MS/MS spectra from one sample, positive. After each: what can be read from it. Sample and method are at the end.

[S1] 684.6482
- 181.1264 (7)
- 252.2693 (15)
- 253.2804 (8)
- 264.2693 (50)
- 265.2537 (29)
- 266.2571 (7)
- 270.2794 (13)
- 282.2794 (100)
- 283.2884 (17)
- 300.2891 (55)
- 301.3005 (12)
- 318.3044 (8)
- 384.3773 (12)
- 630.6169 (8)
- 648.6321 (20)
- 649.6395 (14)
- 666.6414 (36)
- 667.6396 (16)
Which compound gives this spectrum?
A weak lead: Cer 42:0;O4, C42H85NO5, [M+H]+. RT = 563 s

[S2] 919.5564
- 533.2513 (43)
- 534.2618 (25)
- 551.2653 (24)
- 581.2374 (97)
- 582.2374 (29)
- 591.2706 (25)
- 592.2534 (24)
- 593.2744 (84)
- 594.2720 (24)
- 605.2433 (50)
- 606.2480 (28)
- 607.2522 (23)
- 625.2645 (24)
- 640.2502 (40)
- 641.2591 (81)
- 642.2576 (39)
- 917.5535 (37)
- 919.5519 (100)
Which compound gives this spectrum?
Ion C55H75N4O8+, likely [M+H]+ of C55H74N4O8; structure open. RT = 565 s

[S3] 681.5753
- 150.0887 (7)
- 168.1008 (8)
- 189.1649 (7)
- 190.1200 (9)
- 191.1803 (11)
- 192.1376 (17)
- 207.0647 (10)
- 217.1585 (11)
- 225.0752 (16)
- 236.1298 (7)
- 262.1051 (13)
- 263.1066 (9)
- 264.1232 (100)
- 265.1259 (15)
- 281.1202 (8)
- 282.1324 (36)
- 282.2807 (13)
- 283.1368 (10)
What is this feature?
No formula scored well. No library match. RT = 571 s

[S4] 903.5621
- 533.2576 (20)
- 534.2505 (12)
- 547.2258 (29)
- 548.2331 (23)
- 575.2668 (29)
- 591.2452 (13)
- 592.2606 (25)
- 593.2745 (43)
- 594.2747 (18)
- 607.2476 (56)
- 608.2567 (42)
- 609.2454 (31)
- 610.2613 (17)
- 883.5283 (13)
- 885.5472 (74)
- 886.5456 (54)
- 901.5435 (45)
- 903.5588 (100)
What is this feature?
Ion C55H75N4O7+, likely [M+H]+ of C55H74N4O7; structure open. RT = 574 s

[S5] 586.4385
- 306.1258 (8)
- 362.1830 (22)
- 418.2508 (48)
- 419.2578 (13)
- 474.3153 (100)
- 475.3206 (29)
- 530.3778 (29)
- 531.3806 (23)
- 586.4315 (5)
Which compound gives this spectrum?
Mass differences fit C4H8 to 530.3778. Fragments: 530.3778 C32H53NO3P+, 418.2508 C24H37NO3P+, 306.1258 C16H21NO3P+. Ion C36H61NO3P+, likely [M+H]+ of C36H60NO3P; structure open. RT = 582 s

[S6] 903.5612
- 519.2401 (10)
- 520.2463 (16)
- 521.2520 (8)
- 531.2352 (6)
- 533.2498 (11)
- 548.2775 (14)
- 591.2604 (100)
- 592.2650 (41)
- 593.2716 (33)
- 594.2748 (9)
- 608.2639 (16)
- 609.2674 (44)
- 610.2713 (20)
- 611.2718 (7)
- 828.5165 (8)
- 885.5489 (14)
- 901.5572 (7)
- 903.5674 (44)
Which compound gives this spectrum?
Mass differences fit H2O to 885.5489. Assigned ions: 885.5489 C55H73N4O6+, 828.5165 C54H70NO6+, 609.2674 C35H37N4O6+, 608.2639 C37H38NO7+, 591.2604 C35H35N4O5+, 519.2401 C32H31N4O3+. Ion C55H75N4O7+, likely [M+H]+ of C55H74N4O7; structure open. Likely class: Tetrapyrroles and derivatives. RT = 595 s

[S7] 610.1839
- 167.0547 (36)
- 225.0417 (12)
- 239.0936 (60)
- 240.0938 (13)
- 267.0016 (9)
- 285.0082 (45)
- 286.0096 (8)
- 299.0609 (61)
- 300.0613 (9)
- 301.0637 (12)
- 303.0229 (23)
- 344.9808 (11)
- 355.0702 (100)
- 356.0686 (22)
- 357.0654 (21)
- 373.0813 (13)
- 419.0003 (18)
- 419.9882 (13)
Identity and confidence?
Reads as siloxane background ion. A better scan would help confirm this. RT = 604 s

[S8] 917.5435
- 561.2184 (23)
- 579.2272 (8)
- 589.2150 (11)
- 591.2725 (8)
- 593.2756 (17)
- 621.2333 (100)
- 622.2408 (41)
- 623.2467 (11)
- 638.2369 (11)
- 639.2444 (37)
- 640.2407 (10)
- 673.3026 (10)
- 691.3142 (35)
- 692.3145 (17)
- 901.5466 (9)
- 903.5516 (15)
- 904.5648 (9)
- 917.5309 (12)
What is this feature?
Ion C55H73N4O8+, likely [M+H]+ of C55H72N4O8; structure open. A better scan would help confirm this. RT = 609 s

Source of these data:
Source: Atta texana
Acquired on: maXis
Extract: dichloromethane-methanol (2:1)
Setting: fungus garden layer C
Method: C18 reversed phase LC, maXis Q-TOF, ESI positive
Material: fungus garden
Study: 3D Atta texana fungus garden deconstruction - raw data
